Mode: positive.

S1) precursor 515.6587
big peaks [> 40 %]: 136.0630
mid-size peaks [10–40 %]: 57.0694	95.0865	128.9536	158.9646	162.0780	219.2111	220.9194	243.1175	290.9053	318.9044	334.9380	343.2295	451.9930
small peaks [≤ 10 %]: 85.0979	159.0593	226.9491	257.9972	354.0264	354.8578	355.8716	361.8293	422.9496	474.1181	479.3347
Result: Fragments with one fitting formula: 162.0780 C7H8N5+, 57.0694 C4H9+. It comes off at 24.5 min.

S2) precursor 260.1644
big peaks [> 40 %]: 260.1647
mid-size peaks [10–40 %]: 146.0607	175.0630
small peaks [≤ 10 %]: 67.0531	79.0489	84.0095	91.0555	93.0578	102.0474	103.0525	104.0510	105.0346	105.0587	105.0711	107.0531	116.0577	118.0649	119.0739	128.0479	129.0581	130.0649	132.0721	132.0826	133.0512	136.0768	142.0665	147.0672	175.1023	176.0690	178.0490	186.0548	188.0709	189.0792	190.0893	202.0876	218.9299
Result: [M+H]+ of C16H21NO2; best candidate, uncertain: 2-heptyl-3-hydroxy-4(1H)-Quinolone, CCCCCCCc1nc2ccccc2c(O)c1O. Class: Quinolines and derivatives. It comes off at 24.4 min.
Structure candidates for C16H21NO2 [M+H]+, most likely first: 2-heptyl-3-hydroxy-4(1H)-Quinolone, CCCCCCCc1nc2ccccc2c(O)c1O (69%); something else (31%)
Fragment ions: 260.1647 = C16H22NO2+ (precursor); 188.0709 = C11H10NO2+ loss of C5H12; 175.0630 = C10H9NO2+•; 147.0672 = C9H9NO+•; 146.0607 = C9H8NO+ loss of C7H14O; 130.0649 = C9H8N+ loss of C7H14O2; 129.0581 = C9H7N+•; 118.0649 = C8H8N+ loss of C8H14O2; 93.0578 = C6H7N+•

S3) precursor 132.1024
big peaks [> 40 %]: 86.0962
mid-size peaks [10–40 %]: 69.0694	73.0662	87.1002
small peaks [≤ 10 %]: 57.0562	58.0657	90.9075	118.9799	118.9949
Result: Mass differences fit CH2O2 to 86.0962. Fragments with one fitting formula: 86.0962 C5H12N+, 69.0694 C5H9+, 58.0657 C3H8N+. Commonly read as 86.0962 (leucine or isoleucine immonium), though other structures fit. It comes off at 24.0 min.

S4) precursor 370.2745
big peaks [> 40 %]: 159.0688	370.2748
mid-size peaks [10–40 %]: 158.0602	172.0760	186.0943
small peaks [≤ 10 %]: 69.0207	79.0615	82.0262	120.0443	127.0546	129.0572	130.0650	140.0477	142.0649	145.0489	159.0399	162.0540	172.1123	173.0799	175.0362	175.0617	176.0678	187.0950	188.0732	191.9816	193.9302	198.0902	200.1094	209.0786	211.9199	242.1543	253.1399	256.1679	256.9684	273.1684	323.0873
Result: Best ion formula, uncertain: C24H36NO2+. It comes off at 23.4 min.
Fragment ions: 370.2748 = C24H36NO2+ (precursor); 242.1543 = C16H20NO+ loss of C8H16O; 172.1123 = C12H14N+ loss of C12H22O2; 172.0760 = C11H10NO+ loss of C13H26O; 159.0688 = C10H9NO+•; 158.0602 = C10H8NO+; 142.0649 = C10H8N+; 130.0650 = C9H8N+; 129.0572 = C9H7N+•; 127.0546 = C10H7+; 120.0443 = C7H6NO+

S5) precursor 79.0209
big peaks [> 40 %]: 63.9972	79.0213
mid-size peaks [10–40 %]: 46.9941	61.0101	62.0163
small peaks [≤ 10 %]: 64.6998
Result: [M+H]+ of C2H6OS, probably Dimethyl sulfoxide, C[S+](C)[O-]. It comes off at 24.1 min.
Structure candidates for C2H6OS [M+H]+, most likely first: Dimethyl sulfoxide, C[S+](C)[O-] (78%); something else (22%)
Fragment ions: 79.0213 = C2H7OS+ (precursor); 61.0101 = C2H5S+ loss of H2O; 46.9941 = CH3S+ loss of CH4O

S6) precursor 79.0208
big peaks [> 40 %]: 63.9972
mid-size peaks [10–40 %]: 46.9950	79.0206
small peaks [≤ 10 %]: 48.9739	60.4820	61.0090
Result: [M+H]+ of C2H6OS, probably Dimethyl sulfoxide, C[S+](C)[O-]. It comes off at 24.8 min.
Structure candidates for C2H6OS [M+H]+, most likely first: Dimethyl sulfoxide, C[S+](C)[O-] (78%); something else (22%)
Fragment ions: 79.0206 = C2H7OS+ (precursor); 48.9739 = HOS+ loss of C2H6; 46.9950 = CH3S+ loss of CH4O

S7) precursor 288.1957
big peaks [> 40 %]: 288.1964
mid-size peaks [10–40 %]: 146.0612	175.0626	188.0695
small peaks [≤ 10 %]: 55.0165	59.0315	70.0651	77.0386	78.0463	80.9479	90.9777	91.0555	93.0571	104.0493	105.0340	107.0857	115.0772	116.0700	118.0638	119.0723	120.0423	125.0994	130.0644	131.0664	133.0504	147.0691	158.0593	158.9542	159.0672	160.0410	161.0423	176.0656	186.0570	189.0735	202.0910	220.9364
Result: Best ion formula, uncertain: C18H26NO2+. This spectrum alone may not be enough to confirm it. It comes off at 23.5 min.
Fragment ions: 288.1964 = C18H26NO2+ (precursor); 175.0626 = C10H9NO2+•; 146.0612 = C9H8NO+ loss of C9H18O; 130.0644 = C9H8N+ loss of C9H18O2; 116.0700 = C5H10NO2+ loss of C13H16; 107.0857 = C8H11+ loss of C10H15NO2; 105.0340 = C7H5O+ loss of C11H21NO; 104.0493 = C7H6N+ loss of C11H20O2; 77.0386 = C6H5+; 70.0651 = C4H8N+

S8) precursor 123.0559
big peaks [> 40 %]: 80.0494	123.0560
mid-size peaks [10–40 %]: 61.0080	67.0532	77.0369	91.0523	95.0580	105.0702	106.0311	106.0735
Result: Mass differences fit HNCO to 80.0494. Fragments with one fitting formula: 80.0494 C5H6N+. It comes off at 23.7 min.

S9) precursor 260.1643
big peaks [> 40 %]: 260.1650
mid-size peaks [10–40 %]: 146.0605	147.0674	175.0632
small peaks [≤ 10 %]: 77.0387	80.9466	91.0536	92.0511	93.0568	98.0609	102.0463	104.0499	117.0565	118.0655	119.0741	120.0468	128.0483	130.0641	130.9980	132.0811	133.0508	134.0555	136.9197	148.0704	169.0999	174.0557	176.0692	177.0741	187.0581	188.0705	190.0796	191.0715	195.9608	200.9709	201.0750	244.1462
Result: [M+H]+ of C16H21NO2; best candidate, uncertain: 2-heptyl-3-hydroxy-4(1H)-Quinolone, CCCCCCCc1nc2ccccc2c(O)c1O. Class: Quinolines and derivatives. It comes off at 23.6 min.
Structure candidates for C16H21NO2 [M+H]+, most likely first: 2-heptyl-3-hydroxy-4(1H)-Quinolone, CCCCCCCc1nc2ccccc2c(O)c1O (70%); something else (30%)
Fragment ions: 260.1650 = C16H22NO2+ (precursor); 188.0705 = C11H10NO2+ loss of C5H12; 175.0632 = C10H9NO2+•; 174.0557 = C10H8NO2+ loss of C6H14; 147.0674 = C9H9NO+•; 146.0605 = C9H8NO+ loss of C7H14O; 119.0741 = C8H9N+•; 118.0655 = C8H8N+ loss of C8H14O2; 104.0499 = C7H6N+ loss of C9H16O2

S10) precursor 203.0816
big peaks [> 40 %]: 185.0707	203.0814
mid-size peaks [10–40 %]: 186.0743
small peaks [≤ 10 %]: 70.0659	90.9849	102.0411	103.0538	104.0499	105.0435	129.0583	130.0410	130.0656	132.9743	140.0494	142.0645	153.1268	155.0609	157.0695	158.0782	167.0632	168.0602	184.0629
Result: Likely Vasicinone, O=c1c2ccccc2nc2n1CCC2O or a close isomer (C11H10N2O2, [M+H]+). Class: Diazanaphthalenes. It comes off at 23.5 min.
Structure candidates for C11H10N2O2 [M+H]+, most likely first: Vasicinone, O=c1c2ccccc2nc2n1CCC2O (42%); something else (58%)
Fragment ions: 203.0814 = C11H11N2O2+ (precursor); 185.0707 = C11H9N2O+ loss of H2O; 155.0609 = C10H7N2+ loss of CH4O2; 130.0656 = C9H8N+ loss of C2H3NO2

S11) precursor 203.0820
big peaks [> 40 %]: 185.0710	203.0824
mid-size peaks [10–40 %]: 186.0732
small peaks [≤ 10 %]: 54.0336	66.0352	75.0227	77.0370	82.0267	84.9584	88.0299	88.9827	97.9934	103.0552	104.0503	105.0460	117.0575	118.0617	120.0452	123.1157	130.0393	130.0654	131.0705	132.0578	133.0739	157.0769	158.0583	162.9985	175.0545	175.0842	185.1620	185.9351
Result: [M+H]+ of C11H10N2O2, probably Vasicinone, O=c1c2ccccc2nc2n1CCC2O. A better scan would help confirm this. It comes off at 24.5 min.
Structure candidates for C11H10N2O2 [M+H]+, most likely first: Vasicinone, O=c1c2ccccc2nc2n1CCC2O (78%); something else (22%)
Fragment ions: 203.0824 = C11H11N2O2+ (precursor); 185.0710 = C11H9N2O+ loss of H2O; 130.0654 = C9H8N+ loss of C2H3NO2; 104.0503 = C7H6N+ loss of C4H5NO2; 103.0552 = C8H7+ loss of C3H4N2O2; 54.0336 = C3H4N+ loss of C8H7NO2

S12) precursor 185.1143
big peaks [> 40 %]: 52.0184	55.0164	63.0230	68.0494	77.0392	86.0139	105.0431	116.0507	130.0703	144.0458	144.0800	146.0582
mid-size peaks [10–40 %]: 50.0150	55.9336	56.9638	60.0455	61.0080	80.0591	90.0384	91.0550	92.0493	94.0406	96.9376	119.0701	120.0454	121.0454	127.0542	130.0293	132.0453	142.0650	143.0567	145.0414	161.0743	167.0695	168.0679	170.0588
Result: Fragments with one fitting formula: 119.0701 C5H11O3+. It comes off at 24.3 min.

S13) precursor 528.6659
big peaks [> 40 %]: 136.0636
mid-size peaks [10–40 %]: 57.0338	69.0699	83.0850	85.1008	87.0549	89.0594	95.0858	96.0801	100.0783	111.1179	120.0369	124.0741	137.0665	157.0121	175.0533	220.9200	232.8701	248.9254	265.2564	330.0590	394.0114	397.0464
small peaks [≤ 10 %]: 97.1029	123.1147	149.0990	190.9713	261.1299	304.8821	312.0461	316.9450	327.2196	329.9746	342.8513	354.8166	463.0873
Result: Fragments with one fitting formula: 95.0858 C7H11+, 89.0594 C4H9O2+, 87.0549 C3H7N2O+, 85.1008 C6H13+, 69.0699 C5H9+, 57.0338 C3H5O+. It comes off at 24.3 min.

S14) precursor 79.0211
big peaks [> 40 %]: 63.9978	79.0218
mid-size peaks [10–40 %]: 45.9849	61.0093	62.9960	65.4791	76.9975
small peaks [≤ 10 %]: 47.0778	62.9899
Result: Best ion formula, uncertain: C2H7OS+. This spectrum alone may not be enough to confirm it. It comes off at 23.4 min.
Structure candidates for C2H6OS [M+H]+, most likely first: Dimethyl sulfoxide, C[S+](C)[O-] (43%); something else (57%)
Fragment ions: 79.0218 = C2H7OS+ (precursor); 62.9899 = CH3OS+ loss of CH4

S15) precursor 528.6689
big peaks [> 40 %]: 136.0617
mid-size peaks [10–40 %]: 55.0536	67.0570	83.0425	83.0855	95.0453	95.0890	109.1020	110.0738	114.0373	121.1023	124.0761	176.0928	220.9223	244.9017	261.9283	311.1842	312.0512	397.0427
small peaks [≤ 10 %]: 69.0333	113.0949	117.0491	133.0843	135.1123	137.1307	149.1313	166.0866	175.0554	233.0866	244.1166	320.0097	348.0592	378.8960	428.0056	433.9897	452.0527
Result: Fragments with one fitting formula: 166.0866 C9H12NO2+, 136.0617 C5H6N5+, 124.0761 C7H10NO+, 83.0855 C6H11+, 69.0333 C4H5O+. Commonly read as 136.0617 (protonated adenine), though other structures fit. It comes off at 23.2 min.

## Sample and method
Species: Pseudomonas aeruginosa
Acquired on: timsTOF Pro
Material: bacterial cell pellet
Extract: methanol
Time: grown to OD600 about 2
Method: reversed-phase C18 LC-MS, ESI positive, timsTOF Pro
Medium: LB medium
Strain: isolate MHH17704
Study: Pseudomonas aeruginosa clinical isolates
Keywords: Pseudomonas aeruginosa
